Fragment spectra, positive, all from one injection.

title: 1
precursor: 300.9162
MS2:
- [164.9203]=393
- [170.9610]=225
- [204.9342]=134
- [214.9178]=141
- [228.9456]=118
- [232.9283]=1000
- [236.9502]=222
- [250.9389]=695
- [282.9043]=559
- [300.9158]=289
Reads as inorganic or metal-containing ion. Estimated probability 0.80. tR 45 s.

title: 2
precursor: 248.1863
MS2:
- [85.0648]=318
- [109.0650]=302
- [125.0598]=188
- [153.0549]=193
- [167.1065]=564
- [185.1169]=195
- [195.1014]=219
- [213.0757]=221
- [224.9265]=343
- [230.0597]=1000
Ion formula probably C12H26NO4+. This ion alone may not settle the call. tR 177 s.

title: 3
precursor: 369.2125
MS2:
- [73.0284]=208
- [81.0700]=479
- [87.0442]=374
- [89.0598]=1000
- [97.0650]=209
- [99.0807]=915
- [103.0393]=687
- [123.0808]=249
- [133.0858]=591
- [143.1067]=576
C16H33O9+; most likely C16H32O9 as [M+H]+. No structure assigned. This scan alone may not settle the call. Estimated probability 0.92. tR 224 s.
Annotated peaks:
73.0284 C3H5O2+
81.0700 C6H9+
87.0442 C4H7O2+
89.0598 C4H9O2+
97.0650 C6H9O+
99.0807 C6H11O+
103.0393 C4H7O3+
123.0808 C8H11O+
143.1067 C8H15O2+

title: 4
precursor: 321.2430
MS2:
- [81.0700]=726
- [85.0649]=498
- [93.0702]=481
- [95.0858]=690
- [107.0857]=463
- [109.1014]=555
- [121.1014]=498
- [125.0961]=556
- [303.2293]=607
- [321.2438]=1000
C20H33O3+; most likely C20H32O3 as [M+H]+. No structure assigned. Estimated probability 0.84. tR 303 s.
Annotated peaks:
81.0700 C6H9+
85.0649 C5H9O+
93.0702 C7H9+
95.0858 C7H11+
107.0857 C8H11+
109.1014 C8H13+
121.1014 C9H13+
125.0961 C8H13O+
321.2438 precursor

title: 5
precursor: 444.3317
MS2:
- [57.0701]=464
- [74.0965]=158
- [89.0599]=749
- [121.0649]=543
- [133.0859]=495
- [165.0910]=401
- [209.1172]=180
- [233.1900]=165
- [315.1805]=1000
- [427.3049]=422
[M+NH4]+ of C24H42O6, probably CC(C)(C)CC(C)(C)c1ccc(OCCOCCOCCOCCOCCO)cc1. Estimated probability 0.77. tR 375 s.
Ranked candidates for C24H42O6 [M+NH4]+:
CC(C)(C)CC(C)(C)c1ccc(OCCOCCOCCOCCOCCO)cc1 77%
other 23%
Annotated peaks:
57.0701 C4H9+ from *C(C)(C)C
121.0649 C8H9O+
165.0910 C10H13O2+
209.1172 C12H17O3+
233.1900 C16H25O+ from *CCOc1ccc(C(C)(C)CC(C)(C)C)cc1
315.1805 C16H27O6+ from *c1ccc(OCCOCCOCCOCCOCCO)cc1
427.3049 C24H43O6+ (NH3 lost)

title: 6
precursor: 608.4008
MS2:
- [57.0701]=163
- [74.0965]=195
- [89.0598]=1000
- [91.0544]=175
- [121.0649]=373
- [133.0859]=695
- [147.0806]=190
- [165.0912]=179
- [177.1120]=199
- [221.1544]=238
[M+NH4]+ of C30H54O11; a weak lead is CCCCc1ccc(OCCOCCOCCOCCOCCOCCOCCOCCOCCOCCO)cc1 or something close to it. Estimated probability 0.52. tR 408 s.
Ranked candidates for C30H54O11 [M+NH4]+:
CCCCc1ccc(OCCOCCOCCOCCOCCOCCOCCOCCOCCOCCO)cc1 24%
CC(C)(C)c1ccc(OCCOCCOCCOCCOCCOCCOCCOCCOCCOCCO)cc1 (in silico) 9%
other 67%
Annotated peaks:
57.0701 C4H9+
89.0598 C4H9O2+
91.0544 C7H7+
121.0649 C8H9O+
147.0806 C10H11O+
165.0912 C10H13O2+
177.1120 C8H17O4+
221.1544 C14H21O2+

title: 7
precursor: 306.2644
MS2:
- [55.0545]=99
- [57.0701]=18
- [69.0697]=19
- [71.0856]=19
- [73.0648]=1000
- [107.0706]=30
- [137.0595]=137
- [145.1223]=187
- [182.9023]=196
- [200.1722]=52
Ion formula probably C16H36NO4+. Estimated probability 0.66. tR 414 s.
Ranked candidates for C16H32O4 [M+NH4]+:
1,6,11,16-tetraoxacycloicosane, C1CCOCCCCOCCCCOCCCCOC1 18%
other 82%
Annotated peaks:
55.0545 C4H7+
73.0648 C4H9O+
145.1223 C8H17O2+

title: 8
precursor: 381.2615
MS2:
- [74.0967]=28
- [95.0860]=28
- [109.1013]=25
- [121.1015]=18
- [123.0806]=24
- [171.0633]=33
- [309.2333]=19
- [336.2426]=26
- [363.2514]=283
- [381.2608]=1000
Ion formula probably C20H38NaO5+. Estimated probability 0.81. tR 422 s.
Annotated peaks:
95.0860 C7H11+
109.1013 C8H13+
121.1015 C9H13+
123.0806 C8H11O+
171.0633 C6H12NaO4+
363.2514 C20H36NaO4+ (H2O lost)
381.2608 precursor

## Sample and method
Study organism: Cyanobacteria
Mass spectrometer: Q Exactive
Preparation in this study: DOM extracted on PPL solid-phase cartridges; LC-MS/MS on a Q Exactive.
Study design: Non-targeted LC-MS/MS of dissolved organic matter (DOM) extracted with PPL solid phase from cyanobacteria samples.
Extract: PPL solid phase extraction
Material: dissolved organic matter PPL extract
Title: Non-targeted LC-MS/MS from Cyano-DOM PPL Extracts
